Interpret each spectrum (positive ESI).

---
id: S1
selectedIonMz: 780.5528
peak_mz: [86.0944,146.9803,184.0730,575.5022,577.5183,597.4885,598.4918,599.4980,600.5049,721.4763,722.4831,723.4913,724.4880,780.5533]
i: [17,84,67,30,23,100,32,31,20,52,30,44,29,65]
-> A weak lead: PC 36:5, C44H78NO8P, [M+H]+. RT 13.2 min.
Peaks: 575.5022 = C37H67O4+; 577.5183 = C37H69O4+; 600.5049 = C35H71NO4P+; 721.4763 = C41H70O8P+ (loss of C3H9N); 723.4913 = C41H72O8P+ (loss of C3H7N); 724.4880 = C40H71NO8P+ (loss of C4H8); 780.5533 = C44H79NO8P+ precursor

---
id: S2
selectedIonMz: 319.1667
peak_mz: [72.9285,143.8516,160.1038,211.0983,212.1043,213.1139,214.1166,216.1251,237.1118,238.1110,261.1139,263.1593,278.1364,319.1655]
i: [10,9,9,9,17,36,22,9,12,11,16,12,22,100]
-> Best ion formula, uncertain: C18H19N6+. RT 13.2 min.

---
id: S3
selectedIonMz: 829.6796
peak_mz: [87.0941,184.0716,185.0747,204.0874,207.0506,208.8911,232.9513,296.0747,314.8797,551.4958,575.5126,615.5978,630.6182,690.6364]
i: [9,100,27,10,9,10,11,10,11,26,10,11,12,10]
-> Best ion formula, uncertain: C47H94N2O7P+. RT 13.3 min.
Peaks: 630.6182 = C42H80NO2+; 690.6364 = C44H84NO4+

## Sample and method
Species named by the depositors: Homo sapiens
Acquired on: maXis
Preparation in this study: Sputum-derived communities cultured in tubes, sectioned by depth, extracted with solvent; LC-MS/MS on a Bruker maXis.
Study design: Cultured microbial communities from cystic fibrosis sputum were grown in tubes and sectioned along an oxygen gradient. Tubes were treated with antibiotics (tobramycin) or left untreated, and sections were profiled by LC-MS.
Material: sputum culture section
Treatment: tobramycin
Dataset: 3D WinCF Tubes
Accession: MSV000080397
